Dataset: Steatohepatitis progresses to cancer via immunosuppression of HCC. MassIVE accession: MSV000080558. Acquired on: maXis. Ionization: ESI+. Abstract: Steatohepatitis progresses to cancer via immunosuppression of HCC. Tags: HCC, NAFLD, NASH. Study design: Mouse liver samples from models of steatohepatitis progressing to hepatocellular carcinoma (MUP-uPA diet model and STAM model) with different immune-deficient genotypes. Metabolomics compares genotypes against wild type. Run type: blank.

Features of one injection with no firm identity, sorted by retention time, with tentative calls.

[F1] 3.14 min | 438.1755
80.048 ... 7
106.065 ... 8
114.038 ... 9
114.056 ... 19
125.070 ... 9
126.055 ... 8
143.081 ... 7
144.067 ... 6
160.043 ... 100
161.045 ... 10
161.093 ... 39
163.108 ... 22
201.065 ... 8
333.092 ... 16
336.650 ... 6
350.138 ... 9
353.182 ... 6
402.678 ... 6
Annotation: Fragments with one fitting formula: 114.056 C5H8NO2+, 106.065 C7H8N+.

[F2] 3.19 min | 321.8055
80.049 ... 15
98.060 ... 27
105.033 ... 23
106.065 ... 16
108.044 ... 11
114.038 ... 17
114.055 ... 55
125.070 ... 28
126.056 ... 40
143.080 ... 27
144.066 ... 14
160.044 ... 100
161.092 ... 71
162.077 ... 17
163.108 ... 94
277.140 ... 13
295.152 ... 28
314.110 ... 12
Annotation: Fragments with one fitting formula: 106.065 C7H8N+.

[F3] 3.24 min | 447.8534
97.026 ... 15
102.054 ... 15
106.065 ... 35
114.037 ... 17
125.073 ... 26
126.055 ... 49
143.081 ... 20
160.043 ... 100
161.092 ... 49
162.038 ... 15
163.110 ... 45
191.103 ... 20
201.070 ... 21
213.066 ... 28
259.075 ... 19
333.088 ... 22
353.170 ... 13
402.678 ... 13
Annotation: Fragments with one fitting formula: 106.065 C7H8N+, 102.054 C4H8NO2+.

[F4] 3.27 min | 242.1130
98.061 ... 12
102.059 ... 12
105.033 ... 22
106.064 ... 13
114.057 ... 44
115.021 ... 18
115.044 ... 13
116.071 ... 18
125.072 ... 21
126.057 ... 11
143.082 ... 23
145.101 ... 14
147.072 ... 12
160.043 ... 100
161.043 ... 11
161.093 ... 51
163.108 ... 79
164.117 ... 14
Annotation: Fragments with one fitting formula: 116.071 C5H10NO2+.

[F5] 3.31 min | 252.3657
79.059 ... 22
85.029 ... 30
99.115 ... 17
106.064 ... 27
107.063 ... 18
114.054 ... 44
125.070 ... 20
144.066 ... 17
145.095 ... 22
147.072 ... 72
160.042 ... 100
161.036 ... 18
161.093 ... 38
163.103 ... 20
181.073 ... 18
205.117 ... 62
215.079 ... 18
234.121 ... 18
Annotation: Not annotated.

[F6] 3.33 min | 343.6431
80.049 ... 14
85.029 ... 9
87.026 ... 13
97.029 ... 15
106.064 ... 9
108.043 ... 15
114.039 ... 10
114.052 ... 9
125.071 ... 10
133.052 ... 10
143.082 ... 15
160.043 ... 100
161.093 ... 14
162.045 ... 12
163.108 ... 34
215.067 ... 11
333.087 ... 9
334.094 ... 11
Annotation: Fragments with one fitting formula: 85.029 C4H5O2+.

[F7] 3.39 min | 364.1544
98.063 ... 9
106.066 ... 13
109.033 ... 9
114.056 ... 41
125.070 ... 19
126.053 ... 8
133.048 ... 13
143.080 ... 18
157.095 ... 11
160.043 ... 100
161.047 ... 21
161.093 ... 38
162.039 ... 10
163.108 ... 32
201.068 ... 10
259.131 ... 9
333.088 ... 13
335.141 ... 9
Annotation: Fragments with one fitting formula: 114.056 C5H8NO2+. Formula candidates: C14H26N3O6S+ 0.09.

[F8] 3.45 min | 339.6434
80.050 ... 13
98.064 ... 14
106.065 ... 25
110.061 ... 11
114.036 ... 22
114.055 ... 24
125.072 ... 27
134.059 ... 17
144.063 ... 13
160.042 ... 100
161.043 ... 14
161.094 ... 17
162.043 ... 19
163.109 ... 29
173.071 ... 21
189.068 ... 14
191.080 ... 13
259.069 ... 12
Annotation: Fragments with one fitting formula: 114.055 C5H8NO2+, 110.061 C6H8NO+, 80.050 C5H6N+.

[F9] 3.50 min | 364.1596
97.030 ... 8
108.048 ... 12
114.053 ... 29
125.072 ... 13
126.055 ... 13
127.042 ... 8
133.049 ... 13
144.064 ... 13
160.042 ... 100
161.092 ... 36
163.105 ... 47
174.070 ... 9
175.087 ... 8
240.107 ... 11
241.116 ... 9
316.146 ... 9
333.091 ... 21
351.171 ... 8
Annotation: Fragments with one fitting formula: 97.030 C5H5O2+.

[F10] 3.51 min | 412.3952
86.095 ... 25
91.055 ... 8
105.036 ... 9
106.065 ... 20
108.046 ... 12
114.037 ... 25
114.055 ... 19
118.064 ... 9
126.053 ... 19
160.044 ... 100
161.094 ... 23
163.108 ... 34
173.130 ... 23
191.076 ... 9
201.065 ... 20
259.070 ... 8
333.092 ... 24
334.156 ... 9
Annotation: Fragments with one fitting formula: 114.055 C5H8NO2+, 106.065 C7H8N+, 86.095 C5H12N+. Commonly read as 86.095 (leucine or isoleucine immonium), though other structures fit.

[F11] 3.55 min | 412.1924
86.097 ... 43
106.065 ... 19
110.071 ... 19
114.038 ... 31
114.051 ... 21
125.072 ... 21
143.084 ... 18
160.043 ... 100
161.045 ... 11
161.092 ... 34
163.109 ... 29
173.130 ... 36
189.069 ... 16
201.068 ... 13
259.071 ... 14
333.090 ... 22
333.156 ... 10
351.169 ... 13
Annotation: Fragments with one fitting formula: 106.065 C7H8N+, 86.097 C5H12N+. Commonly read as 86.097 (leucine or isoleucine immonium), though other structures fit.

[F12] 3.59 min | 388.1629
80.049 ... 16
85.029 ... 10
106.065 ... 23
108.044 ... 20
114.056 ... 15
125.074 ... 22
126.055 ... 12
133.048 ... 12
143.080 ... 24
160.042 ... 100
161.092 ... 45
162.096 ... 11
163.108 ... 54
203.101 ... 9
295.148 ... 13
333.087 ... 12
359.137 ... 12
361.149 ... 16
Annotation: Mass differences fit HCN to 361.149. Fragments with one fitting formula: 114.056 C5H8NO2+, 85.029 C4H5O2+.

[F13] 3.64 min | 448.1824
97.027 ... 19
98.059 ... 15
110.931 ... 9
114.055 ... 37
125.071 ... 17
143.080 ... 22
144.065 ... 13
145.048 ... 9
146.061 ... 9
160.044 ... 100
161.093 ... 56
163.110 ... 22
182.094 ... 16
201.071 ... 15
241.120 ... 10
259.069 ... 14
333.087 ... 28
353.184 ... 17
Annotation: No confident match or formula.

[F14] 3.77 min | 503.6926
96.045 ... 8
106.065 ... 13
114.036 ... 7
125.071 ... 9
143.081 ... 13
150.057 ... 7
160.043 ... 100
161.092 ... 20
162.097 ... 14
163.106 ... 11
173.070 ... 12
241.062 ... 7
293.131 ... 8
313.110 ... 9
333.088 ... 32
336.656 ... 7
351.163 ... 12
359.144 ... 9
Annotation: Fragments with one fitting formula: 163.106 C6H15N2O3+.

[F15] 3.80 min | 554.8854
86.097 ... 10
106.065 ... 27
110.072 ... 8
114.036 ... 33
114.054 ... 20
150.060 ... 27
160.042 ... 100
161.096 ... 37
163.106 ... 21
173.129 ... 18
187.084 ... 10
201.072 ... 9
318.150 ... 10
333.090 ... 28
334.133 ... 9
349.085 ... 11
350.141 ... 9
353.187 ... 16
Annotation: Fragments with one fitting formula: 163.106 C6H15N2O3+, 86.097 C5H12N+.

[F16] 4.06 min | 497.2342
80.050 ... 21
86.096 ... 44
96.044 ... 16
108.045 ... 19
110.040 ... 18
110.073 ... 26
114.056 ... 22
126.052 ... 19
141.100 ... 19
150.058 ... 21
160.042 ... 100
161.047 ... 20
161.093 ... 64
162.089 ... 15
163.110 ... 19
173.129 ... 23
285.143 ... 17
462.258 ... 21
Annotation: Mass differences fit C12H20O10 to 173.129. Fragments with one fitting formula: 114.056 C5H8NO2+, 86.096 C5H12N+, 80.050 C5H6N+. Commonly read as 86.096 (leucine or isoleucine immonium), though other structures fit.

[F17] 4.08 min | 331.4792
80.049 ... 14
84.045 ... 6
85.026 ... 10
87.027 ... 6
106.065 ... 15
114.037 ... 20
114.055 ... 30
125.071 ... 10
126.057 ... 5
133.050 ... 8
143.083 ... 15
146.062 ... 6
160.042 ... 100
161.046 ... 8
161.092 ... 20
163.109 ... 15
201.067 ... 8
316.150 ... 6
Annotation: Fragments with one fitting formula: 126.057 C6H8NO2+, 114.055 C5H8NO2+, 84.045 C4H6NO+.

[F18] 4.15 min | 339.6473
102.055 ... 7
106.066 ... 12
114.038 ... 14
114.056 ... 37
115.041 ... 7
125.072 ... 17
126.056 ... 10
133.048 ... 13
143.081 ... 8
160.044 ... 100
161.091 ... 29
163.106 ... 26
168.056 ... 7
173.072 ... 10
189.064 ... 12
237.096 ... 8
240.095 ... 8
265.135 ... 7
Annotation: Fragments with one fitting formula: 114.056 C5H8NO2+, 106.066 C7H8N+, 102.055 C4H8NO2+.

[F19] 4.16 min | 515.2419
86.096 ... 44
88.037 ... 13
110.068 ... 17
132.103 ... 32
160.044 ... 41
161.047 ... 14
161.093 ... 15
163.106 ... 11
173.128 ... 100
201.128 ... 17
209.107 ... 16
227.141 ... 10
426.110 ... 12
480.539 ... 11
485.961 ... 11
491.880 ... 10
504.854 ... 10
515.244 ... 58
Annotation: Fragments with one fitting formula: 163.106 C6H15N2O3+, 86.096 C5H12N+. Commonly read as 86.096 (leucine or isoleucine immonium), though other structures fit.

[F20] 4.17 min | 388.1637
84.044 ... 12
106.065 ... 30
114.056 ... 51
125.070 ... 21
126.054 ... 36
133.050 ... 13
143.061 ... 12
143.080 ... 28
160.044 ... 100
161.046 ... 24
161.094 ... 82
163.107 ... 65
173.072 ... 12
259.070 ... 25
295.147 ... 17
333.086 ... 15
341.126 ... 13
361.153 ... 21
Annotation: Mass differences fit HCN to 361.153. Fragments with one fitting formula: 114.056 C5H8NO2+.

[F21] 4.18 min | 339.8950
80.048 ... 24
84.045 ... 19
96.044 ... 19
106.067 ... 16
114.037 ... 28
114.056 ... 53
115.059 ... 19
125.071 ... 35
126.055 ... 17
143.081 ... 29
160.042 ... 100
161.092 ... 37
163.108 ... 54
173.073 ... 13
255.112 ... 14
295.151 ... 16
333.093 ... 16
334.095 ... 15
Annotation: Fragments with one fitting formula: 114.056 C5H8NO2+, 84.045 C4H6NO+. Commonly read as 84.045 (glutamate or glutamine fragment), though other structures fit.

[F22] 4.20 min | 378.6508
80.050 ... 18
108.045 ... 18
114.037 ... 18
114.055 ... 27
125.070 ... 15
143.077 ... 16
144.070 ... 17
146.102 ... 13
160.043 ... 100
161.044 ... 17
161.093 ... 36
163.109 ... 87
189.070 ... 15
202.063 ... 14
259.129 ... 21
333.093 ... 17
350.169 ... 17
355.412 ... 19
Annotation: Fragments with one fitting formula: 114.055 C5H8NO2+, 80.050 C5H6N+.

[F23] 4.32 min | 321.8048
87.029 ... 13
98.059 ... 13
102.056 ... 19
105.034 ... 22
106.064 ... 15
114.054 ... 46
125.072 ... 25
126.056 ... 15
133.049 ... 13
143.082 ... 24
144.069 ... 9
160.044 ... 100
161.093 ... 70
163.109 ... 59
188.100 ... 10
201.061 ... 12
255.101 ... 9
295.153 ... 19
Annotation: Fragments with one fitting formula: 102.056 C4H8NO2+.

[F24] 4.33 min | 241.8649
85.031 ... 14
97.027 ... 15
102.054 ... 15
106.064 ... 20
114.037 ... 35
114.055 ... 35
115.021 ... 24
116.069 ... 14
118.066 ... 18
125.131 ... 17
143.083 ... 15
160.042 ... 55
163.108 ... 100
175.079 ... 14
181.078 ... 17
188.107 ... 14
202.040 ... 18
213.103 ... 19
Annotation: No confident match or formula.

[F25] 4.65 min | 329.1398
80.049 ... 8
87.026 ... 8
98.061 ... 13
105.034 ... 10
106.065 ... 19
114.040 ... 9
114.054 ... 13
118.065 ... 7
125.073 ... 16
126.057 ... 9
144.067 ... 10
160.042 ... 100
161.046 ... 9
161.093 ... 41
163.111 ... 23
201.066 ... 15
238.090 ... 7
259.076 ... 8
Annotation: Fragments with one fitting formula: 98.061 C5H8NO+.
